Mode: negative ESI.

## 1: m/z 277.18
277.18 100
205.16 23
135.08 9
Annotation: The ion is C17H25O3-. A better scan would help confirm this. Observed at 6.0 min.

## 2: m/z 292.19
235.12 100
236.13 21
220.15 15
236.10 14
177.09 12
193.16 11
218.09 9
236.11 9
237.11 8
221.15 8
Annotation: Ion C17H26NO3-, likely [M-H]- of C17H27NO3; structure open. A better scan would help confirm this. Confidence 0.91. Observed at 6.3 min.

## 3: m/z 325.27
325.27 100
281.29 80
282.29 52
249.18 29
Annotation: Best ion formula, uncertain: C20H37O3-. Possibly formed in the source. Observed at 7.5 min.

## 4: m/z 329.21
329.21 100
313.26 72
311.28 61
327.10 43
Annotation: Best ion formula, uncertain: C19H30NaO3-. Another ion of the same compound would help confirm this. The spectrum may be mixed. Observed at 8.3 min.

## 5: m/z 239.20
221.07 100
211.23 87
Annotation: Best ion formula, uncertain: C15H27O2-. A better scan would help confirm this. Observed at 8.5 min.

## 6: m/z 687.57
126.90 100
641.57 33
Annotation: Best ion formula, uncertain: C40H79O8-. A better scan would help confirm this. Observed at 9.6 min.

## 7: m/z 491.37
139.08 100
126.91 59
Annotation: The ion is C30H51O5-. Likely class: Prenol lipids. Another ion of the same compound would help confirm this. Confidence 0.92. Observed at 10.3 min.

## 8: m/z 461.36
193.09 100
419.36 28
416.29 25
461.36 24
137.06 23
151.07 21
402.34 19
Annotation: The ion is C29H49O4-. Another ion of the same compound would help confirm this. Confidence 0.93. Observed at 10.5 min.

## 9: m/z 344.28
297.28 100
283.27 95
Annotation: The ion is C19H38NO4-. Another ion of the same compound would help confirm this. Observed at 10.5 min.

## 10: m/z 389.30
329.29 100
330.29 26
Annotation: The ion is C25H41O3-. A better scan would help confirm this. Observed at 10.6 min.

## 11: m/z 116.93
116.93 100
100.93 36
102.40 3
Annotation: Likely inorganic or metal-containing ion. A better scan would help confirm this. Confidence 0.78. Observed at 10.9 min.

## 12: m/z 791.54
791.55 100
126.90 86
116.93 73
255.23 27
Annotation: Best ion formula, uncertain: C42H80O11P-. Another ion of the same compound would help confirm this. Observed at 10.9 min.

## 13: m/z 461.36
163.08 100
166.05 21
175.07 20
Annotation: [M-H]- of C29H50O4; a weak lead is Cc1c(C)c2c(c(C)c1O)CCC(C)(CCCC(C)CCCC(C)(O)CCCC(C)(C)O)O2 or something close to it. Likely class: Prenol lipids. A better scan would help confirm this. Confidence 0.51. Observed at 11.1 min.
Structure candidates for C29H50O4 [M-H]-, most likely first: Cc1c(C)c2c(c(C)c1O)CCC(C)(CCCC(C)CCCC(C)(O)CCCC(C)(C)O)O2 (16%); Cc1c(C)c2c(c(C)c1O)CC(OO)C(C)(CCCC(C)CCCC(C)CCCC(C)C)O2 (11%); CC1=C(C)C(=O)C(CCC(C)(O)CCCC(C)CCCC(C)CCCC(C)CO)=C(C)C1=O (8%); other (65%)

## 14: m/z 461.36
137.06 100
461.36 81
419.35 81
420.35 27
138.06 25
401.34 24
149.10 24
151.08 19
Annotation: The ion is C29H49O4-. A better scan would help confirm this. Confidence 0.91. Observed at 11.5 min.

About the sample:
Sample origin: Asparagopsis taxiformis
Instrument: Bruker timsTOF
Time: Summer
Material: gametophyte thalli
Sampling year: 2023
This injection: chromatography: Reversed phase; Phenomenex Kinetex C18 (50 x 2.1mm,1.7um); temp: 28
Title: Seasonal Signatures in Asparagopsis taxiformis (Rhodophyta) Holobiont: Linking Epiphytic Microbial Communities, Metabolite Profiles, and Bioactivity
